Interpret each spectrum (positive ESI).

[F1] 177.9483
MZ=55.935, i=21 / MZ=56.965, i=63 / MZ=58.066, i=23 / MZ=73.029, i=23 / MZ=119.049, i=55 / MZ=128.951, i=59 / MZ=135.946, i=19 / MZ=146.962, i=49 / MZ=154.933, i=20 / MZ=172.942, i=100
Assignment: Reads as inorganic or metal-containing ion. RT = 0.6 min

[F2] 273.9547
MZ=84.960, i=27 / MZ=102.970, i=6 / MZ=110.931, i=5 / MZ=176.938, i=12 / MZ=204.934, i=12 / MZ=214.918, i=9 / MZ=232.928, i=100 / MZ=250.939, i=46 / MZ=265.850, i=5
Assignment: Reads as inorganic or metal-containing ion. RT = 0.7 min

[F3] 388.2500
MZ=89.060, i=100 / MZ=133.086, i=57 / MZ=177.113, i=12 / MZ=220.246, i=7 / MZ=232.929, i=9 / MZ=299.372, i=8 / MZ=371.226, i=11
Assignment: Fragments with one fitting formula: 133.086 C6H13O3+, 89.060 C4H9O2+. Commonly read as 133.086 (polyethylene glycol unit), 89.060 (polyethylene glycol unit), though other structures fit. Candidate ion formulas, none certain: C20H38NO4S+ 0.77. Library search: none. RT = 0.7 min

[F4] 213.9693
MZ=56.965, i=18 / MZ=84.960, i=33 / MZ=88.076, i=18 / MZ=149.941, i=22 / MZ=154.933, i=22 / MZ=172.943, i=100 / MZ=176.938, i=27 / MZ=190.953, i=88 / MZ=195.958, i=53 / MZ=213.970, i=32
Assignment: Reads as inorganic or metal-containing ion. RT = 0.7 min

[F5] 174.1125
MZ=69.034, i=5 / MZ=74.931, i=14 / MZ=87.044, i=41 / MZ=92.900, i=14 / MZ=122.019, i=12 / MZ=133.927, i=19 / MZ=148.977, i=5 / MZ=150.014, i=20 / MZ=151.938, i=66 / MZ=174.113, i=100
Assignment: Tentative composition C8H16NO3+. A better scan would help confirm this. Much of the strong signal is not assigned to this ion. RT = 1.0 min

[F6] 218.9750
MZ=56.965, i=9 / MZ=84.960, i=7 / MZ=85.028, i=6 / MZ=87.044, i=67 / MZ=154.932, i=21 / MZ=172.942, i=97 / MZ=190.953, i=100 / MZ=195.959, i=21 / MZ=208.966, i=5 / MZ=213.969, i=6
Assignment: Reads as inorganic or metal-containing ion. RT = 1.1 min

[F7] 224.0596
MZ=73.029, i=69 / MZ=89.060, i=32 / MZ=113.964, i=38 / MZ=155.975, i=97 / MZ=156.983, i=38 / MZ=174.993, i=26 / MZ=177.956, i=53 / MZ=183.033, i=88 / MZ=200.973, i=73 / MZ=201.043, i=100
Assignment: Fragments with one fitting formula: 89.060 C4H9O2+, 73.029 C3H5O2+. Commonly read as 89.060 (polyethylene glycol unit), though other structures fit. No formula scored well. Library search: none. RT = 1.2 min

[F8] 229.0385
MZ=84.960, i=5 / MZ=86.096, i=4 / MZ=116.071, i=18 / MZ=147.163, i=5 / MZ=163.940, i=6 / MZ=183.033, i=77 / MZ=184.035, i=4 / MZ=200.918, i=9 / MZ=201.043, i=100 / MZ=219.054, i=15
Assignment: Neutral losses: CO to 201.043, CH2O2 to 183.033. Candidate ion formulas, none certain: C9H10ClN2O3+ 0.22; C7H9N4O3S+ 0.16. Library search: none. RT = 1.3 min

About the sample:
Source given for the study: environmental samples
MS platform: Q Exactive
Study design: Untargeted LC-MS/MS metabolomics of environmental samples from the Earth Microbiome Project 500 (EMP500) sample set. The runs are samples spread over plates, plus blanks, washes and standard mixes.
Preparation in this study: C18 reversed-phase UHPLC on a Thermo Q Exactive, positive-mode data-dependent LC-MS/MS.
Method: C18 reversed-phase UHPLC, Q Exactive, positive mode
Dataset: EMP 500 Metabolomics
